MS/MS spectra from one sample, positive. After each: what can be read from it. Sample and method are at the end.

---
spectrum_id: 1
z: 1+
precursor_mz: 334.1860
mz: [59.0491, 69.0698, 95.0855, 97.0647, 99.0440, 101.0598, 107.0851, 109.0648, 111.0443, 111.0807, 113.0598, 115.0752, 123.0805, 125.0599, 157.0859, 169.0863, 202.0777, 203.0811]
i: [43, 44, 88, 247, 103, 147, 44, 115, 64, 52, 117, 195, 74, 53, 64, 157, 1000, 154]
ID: Best ion formula, uncertain: C15H28NO7+. This ion alone may not settle the call. RT = 847 s

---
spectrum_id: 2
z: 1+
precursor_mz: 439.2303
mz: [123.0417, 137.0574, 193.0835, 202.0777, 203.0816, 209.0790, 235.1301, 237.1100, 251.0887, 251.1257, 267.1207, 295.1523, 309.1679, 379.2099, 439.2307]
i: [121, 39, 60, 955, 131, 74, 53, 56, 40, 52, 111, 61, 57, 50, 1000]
annotation: ["C5H8NaO2+", "C6H10NaO2+", "C9H14NaO3+", null, null, "C9H14NaO4+", "C12H20NaO3+", "C11H18NaO4+", "C11H16NaO5+", "C12H20NaO4+", "C12H20NaO5+", "C14H24NaO5+", "C15H26NaO5+", "C19H32NaO6+ (C2H4O2 lost)", "C21H36NaO8+ (precursor)"]
ID: Best ion formula, uncertain: C21H36NaO8+. Estimated probability 0.75. RT = 847 s

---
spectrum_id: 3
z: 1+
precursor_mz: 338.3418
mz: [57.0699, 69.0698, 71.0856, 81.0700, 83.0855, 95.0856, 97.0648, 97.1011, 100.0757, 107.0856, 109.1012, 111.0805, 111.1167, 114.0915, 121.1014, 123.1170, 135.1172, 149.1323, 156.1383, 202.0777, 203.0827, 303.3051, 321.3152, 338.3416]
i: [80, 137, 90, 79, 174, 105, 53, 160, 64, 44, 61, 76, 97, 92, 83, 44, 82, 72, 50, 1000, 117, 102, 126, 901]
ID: Ion formula C22H44NO+; adduct and structure open. RT = 849 s

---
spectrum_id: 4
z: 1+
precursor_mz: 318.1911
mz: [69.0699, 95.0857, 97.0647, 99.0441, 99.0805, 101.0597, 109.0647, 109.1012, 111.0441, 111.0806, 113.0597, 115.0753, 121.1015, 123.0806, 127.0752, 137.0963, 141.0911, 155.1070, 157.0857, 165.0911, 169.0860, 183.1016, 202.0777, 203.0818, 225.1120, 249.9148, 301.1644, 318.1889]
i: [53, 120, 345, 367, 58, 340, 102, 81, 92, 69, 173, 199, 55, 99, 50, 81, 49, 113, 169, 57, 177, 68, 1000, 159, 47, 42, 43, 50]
annotation: ["C5H9+", "C7H11+", "C6H9O+", "C5H7O2+", "C6H11O+", "C5H9O2+", "C7H9O+", "C8H13+", "C6H7O2+", "C7H11O+", "C6H9O2+", "C6H11O2+", "C9H13+", null, "C7H11O2+", "C9H13O+", "C8H13O2+", "C9H15O2+", "C8H13O3+", "C10H13O2+", "C9H13O3+", "C10H15O3+", null, null, "C12H17O4+ (C3H11NO2 lost)", null, "C15H25O6+ (NH3 lost)", "C15H28NO6+ (precursor)"]
ID: Best ion formula, uncertain: C15H28NO6+. This spectrum alone may not be enough to confirm it. Estimated probability 0.81. RT = 849 s

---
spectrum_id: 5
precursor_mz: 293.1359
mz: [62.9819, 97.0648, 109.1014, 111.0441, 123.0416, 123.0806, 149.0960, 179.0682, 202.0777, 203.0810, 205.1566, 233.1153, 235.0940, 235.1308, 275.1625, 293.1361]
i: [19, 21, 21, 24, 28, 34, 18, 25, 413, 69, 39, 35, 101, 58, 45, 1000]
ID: Best ion formula, uncertain: C14H22NaO5+. This spectrum alone may not be enough to confirm it. RT = 850 s

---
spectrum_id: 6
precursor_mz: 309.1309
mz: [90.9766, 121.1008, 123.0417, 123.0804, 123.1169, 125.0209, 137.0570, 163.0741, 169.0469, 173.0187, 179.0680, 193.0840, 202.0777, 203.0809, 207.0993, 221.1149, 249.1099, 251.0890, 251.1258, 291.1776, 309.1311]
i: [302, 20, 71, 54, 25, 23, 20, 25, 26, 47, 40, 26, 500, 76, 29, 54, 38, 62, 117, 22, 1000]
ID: Best ion formula, uncertain: C14H22NaO6+. RT = 850 s

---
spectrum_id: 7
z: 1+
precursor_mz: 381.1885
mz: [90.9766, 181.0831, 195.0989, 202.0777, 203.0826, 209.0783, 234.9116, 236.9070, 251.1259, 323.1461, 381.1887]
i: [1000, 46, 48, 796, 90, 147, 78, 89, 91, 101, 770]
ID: Best ion formula, uncertain: C18H30NaO7+. A better scan would help confirm this. RT = 851 s

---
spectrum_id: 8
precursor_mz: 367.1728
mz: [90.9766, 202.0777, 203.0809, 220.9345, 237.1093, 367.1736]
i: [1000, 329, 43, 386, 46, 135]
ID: Best ion formula, uncertain: C17H28NaO7+. A better scan would help confirm this. Some main peaks are unassigned, so the spectrum may be mixed. RT = 851 s

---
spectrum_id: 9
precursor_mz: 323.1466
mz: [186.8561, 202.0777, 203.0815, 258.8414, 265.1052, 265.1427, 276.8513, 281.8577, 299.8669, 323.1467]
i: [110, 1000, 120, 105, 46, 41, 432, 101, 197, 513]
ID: Best ion formula, uncertain: C15H24NaO6+. This ion alone may not settle the call. Some main peaks are unassigned, so the spectrum may be mixed. RT = 853 s

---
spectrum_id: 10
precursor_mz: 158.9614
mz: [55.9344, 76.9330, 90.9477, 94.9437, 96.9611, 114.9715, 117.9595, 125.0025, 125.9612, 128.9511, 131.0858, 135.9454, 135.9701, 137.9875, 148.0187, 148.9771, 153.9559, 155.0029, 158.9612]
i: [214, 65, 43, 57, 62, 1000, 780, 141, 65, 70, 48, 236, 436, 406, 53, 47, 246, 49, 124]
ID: Likely inorganic or metal-containing ion. Estimated probability 0.80. RT = 853 s

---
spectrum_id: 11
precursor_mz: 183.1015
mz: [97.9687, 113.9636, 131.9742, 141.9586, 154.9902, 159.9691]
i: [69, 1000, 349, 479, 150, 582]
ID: Likely inorganic or metal-containing ion. Estimated probability 0.80. RT = 854 s

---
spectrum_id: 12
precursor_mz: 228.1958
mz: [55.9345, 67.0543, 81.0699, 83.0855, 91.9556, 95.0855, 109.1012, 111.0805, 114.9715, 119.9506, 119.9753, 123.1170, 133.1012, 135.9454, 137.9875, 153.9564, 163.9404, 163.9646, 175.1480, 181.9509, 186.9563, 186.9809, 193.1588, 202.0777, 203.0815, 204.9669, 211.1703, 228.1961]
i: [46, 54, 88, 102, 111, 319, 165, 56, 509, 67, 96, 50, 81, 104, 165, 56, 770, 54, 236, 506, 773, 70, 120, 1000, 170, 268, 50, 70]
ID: Best ion formula, uncertain: C13H26NO2+. Some main peaks are unassigned, so the spectrum may be mixed. RT = 855 s

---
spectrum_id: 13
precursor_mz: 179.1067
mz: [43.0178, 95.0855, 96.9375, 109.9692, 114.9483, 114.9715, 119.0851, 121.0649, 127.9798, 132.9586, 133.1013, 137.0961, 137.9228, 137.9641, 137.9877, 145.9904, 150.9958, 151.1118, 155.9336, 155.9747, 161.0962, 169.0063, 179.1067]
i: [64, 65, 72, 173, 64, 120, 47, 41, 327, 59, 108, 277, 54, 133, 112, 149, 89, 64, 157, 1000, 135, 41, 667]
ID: Ion formula C11H15O2+; adduct and structure open. Some main peaks are unassigned, so the spectrum may be mixed. RT = 855 s

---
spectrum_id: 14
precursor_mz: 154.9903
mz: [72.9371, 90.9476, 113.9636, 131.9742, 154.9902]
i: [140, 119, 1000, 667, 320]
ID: Likely inorganic or metal-containing ion. Estimated probability 0.80. RT = 856 s

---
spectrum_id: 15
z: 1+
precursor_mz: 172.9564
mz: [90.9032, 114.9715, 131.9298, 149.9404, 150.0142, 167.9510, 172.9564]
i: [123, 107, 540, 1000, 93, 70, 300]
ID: Likely inorganic or metal-containing ion. Estimated probability 0.80. RT = 856 s

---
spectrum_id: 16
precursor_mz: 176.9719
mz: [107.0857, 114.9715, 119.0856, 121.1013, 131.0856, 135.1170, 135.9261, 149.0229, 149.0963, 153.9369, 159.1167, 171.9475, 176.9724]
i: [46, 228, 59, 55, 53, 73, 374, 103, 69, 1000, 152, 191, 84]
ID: No formula scored well. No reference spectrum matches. RT = 857 s

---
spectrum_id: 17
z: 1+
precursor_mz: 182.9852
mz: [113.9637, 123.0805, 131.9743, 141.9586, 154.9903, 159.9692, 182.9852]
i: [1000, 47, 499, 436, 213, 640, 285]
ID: Likely inorganic or metal-containing ion. Estimated probability 0.80. RT = 857 s

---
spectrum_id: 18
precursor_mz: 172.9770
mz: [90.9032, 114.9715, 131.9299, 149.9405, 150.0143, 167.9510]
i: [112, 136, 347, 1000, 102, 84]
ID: Likely inorganic or metal-containing ion. Estimated probability 0.80. RT = 858 s

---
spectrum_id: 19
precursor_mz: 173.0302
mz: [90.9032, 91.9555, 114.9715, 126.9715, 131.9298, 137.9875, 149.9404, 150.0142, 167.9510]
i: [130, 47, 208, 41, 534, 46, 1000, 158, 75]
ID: Likely inorganic or metal-containing ion. Estimated probability 0.80. RT = 859 s

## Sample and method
Listed for the study as a whole: Synechococcus, environmental samples
Acquired on: Orbitrap Exploris 480
Preparation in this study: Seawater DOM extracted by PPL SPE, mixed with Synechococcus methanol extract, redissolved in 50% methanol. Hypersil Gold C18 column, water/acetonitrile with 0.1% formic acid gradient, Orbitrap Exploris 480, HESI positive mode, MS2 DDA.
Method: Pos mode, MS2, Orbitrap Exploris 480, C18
Material: DOM extract with low algal extract (5 ug)
Dataset: DOM Interlab Ring Trial LCMS - Lab 26
